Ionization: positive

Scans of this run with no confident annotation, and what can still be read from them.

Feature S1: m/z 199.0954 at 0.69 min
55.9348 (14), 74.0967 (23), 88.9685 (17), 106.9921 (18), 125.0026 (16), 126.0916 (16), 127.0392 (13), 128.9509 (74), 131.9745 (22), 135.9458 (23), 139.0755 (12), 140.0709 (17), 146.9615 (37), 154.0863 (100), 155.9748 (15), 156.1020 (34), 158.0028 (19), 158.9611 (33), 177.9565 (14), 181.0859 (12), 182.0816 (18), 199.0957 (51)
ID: Mass differences fit H2O to 181.0859, C2H4O2 to 139.0755. Small ions: 154.0863 C8H12NO2+, 140.0709 C7H10NO2+, 139.0755 C8H11O2+, 127.0392 C6H7O3+, 126.0916 C7H12NO+.

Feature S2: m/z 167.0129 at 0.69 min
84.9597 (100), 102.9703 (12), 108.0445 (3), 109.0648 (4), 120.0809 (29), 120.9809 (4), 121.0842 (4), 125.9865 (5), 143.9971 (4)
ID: Probably not a sample metabolite as such: calcium adduct ion, CaC5H7N2O2+.

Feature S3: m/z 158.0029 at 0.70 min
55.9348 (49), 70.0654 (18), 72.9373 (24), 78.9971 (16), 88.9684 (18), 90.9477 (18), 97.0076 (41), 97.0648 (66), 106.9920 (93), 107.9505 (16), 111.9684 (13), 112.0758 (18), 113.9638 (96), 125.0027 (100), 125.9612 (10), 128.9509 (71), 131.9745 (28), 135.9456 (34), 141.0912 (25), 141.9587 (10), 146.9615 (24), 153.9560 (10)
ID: Probably not a sample metabolite as such: iron adduct ion, FeC5H10O2+.

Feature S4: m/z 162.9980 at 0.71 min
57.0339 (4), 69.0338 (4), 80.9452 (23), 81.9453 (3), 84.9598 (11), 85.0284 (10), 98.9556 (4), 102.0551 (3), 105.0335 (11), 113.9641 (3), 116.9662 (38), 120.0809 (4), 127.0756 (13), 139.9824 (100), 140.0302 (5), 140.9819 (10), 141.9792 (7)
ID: Likely inorganic or metal-containing ion.

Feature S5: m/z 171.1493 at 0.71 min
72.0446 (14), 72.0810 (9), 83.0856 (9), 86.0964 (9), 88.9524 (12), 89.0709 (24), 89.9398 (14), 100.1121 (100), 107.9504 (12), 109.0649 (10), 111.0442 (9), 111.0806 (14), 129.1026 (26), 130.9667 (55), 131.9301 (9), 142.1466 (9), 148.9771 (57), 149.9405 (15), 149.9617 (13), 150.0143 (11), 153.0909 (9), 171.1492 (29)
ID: Tentative composition C9H19N2O+.

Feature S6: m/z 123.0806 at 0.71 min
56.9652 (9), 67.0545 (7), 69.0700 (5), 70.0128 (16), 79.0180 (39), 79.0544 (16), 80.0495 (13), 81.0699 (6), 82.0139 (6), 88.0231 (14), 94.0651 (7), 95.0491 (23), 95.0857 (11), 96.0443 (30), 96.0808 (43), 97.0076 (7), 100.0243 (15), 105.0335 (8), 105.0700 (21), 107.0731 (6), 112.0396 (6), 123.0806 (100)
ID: C8H11O+; most likely C8H10O as [M+H]+. No structure assigned.

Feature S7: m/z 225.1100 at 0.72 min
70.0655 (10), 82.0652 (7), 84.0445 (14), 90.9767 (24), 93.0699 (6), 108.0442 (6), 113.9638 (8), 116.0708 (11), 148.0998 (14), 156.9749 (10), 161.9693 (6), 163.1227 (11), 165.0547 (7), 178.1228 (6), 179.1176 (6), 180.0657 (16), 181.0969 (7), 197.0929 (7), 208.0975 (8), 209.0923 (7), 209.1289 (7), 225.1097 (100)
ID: Small ions: 116.0708 C5H10NO2+, 82.0652 C5H8N+, 70.0655 C4H8N+. Possible markers: 70.0655 (proline immonium).

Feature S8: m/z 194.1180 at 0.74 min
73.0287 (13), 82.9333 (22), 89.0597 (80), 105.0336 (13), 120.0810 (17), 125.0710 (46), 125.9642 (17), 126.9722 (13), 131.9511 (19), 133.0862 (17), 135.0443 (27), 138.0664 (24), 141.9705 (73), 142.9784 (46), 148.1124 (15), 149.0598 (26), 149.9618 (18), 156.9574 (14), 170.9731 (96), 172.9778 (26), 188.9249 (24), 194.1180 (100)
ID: Ion formula C11H16NO2+; adduct and structure open. A better scan would help confirm this. Some main peaks are unassigned, so the spectrum may be mixed.

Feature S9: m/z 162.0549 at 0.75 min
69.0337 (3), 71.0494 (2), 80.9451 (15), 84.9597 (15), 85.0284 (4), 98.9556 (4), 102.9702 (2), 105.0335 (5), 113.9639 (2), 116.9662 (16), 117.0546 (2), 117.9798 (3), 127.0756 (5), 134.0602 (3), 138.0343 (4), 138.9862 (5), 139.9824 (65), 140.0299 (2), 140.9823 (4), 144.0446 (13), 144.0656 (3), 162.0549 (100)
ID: Tentative composition C9H8NO2+.

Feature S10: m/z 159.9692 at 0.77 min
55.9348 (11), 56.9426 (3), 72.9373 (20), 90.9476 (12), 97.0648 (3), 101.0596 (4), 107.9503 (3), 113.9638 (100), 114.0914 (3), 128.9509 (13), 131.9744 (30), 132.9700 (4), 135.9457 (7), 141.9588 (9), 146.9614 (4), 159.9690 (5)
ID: Likely inorganic or metal-containing ion.

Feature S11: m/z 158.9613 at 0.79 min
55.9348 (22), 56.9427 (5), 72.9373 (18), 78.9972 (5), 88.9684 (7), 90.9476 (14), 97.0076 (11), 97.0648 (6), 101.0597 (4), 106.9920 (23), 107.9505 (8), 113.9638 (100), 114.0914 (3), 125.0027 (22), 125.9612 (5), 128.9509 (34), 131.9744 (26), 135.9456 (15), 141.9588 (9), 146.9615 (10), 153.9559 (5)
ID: Likely inorganic or metal-containing ion.

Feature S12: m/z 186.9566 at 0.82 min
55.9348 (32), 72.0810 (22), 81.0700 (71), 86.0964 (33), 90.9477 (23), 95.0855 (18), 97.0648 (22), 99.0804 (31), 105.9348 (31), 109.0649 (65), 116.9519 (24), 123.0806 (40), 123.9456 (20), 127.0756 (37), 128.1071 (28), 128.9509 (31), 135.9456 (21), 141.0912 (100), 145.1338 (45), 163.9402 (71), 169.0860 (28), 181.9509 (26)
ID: Likely inorganic or metal-containing ion.

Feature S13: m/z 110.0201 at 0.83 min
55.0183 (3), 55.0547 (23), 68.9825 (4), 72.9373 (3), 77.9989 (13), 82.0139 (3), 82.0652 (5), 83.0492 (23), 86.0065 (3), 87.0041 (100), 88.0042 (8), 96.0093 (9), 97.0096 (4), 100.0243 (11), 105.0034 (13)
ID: Probably not a sample metabolite as such: magnesium adduct ion, MgC2H4N3O+. A better scan would help confirm this.

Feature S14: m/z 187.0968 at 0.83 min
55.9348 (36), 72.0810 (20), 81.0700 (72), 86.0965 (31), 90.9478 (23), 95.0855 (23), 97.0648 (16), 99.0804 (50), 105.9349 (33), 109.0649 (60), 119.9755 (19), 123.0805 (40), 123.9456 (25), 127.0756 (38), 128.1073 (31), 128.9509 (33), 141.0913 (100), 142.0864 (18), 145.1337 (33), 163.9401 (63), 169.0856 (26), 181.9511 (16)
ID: Mass differences fit H2O to 169.0856, CH2O2 to 141.0913, C2H4O2 to 127.0756, CH2O2 + H2O to 123.0805. Small ions: 142.0864 C7H12NO2+, 141.0913 C8H13O2+, 127.0756 C7H11O2+, 123.0805 C8H11O+, 109.0649 C7H9O+, 99.0804 C6H11O+, 97.0648 C6H9O+, 95.0855 C7H11+, 81.0700 C6H9+.

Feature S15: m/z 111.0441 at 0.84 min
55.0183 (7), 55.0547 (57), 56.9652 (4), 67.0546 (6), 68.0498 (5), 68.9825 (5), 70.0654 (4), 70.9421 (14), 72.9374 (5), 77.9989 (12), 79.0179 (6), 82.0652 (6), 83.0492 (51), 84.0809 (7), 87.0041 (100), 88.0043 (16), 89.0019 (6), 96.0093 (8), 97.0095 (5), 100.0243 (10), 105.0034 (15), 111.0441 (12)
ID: C6H7O2+; most likely C6H6O2 as [M+H]+. No structure assigned.

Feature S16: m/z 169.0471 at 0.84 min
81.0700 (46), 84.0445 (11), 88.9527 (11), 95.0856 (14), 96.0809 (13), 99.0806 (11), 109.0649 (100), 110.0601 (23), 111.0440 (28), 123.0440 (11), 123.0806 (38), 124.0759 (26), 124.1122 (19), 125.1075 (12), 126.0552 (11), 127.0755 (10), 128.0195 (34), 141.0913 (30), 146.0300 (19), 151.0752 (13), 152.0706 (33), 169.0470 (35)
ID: C6H10NaO4+; most likely C6H10O4 as [M+Na]+. No structure assigned. Some main peaks are unassigned, so the spectrum may be mixed.

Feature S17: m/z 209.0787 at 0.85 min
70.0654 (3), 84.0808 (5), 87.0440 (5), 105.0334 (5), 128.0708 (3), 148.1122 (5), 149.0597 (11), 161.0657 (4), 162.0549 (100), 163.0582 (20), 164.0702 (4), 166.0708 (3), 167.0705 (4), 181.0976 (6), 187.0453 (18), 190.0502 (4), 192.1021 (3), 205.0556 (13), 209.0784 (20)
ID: Ion formula C9H14NaO4+; adduct and structure open. This ion alone may not settle the call. Some main peaks are unassigned, so the spectrum may be mixed.

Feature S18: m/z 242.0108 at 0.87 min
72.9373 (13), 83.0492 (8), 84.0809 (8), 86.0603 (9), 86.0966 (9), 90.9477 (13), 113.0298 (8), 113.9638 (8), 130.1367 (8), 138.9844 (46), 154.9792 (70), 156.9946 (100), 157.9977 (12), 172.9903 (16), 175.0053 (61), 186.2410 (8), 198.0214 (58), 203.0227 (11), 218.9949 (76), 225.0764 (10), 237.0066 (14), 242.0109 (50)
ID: Probably not a sample metabolite as such: iron adduct ion, FeC8H12NO4+.

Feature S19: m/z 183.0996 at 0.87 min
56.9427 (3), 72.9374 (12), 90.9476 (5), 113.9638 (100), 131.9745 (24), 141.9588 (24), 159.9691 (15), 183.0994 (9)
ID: Likely inorganic or metal-containing ion.

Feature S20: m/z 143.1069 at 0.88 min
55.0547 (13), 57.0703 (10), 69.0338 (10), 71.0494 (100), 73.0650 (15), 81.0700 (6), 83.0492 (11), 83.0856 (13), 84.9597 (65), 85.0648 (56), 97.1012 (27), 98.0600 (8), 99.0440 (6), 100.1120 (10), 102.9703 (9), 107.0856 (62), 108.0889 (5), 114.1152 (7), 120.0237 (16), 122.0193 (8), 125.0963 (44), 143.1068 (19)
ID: C8H15O2+; most likely C8H14O2 as [M+H]+. No structure assigned.
Assigned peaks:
m/z 55.0547 C4H7+ (C4H8O2 lost)
m/z 57.0703 C4H9+ (C4H6O2 lost)
m/z 69.0338 C4H5O+ (C4H10O lost)
m/z 71.0494 C4H7O+ (C4H8O lost)
m/z 73.0650 C4H9O+ (C4H6O lost)
m/z 81.0700 C6H9+ (C2H6O2 lost)
m/z 83.0492 C5H7O+ (C3H8O lost)
m/z 83.0856 C6H11+ (C2H4O2 lost)
m/z 85.0648 C5H9O+ (C3H6O lost)
m/z 97.1012 C7H13+ (CH2O2 lost)
m/z 99.0440 C5H7O2+ (C3H8 lost)
m/z 107.0856 C8H11+ (2 H2O lost)
m/z 125.0963 C8H13O+ (H2O lost)
m/z 143.1068 C8H15O2+ (precursor)

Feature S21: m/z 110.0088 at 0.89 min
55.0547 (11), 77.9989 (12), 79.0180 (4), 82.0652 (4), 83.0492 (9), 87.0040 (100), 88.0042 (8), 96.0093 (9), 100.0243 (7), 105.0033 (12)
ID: Probably not a sample metabolite as such: magnesium adduct ion, MgC3H4NO2+.

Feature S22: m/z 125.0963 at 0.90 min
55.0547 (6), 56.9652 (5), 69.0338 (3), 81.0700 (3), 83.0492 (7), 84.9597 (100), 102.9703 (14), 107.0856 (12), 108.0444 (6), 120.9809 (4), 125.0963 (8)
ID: Tentative composition C8H13O+. May be an in-source fragment. Some main peaks are unassigned, so the spectrum may be mixed.
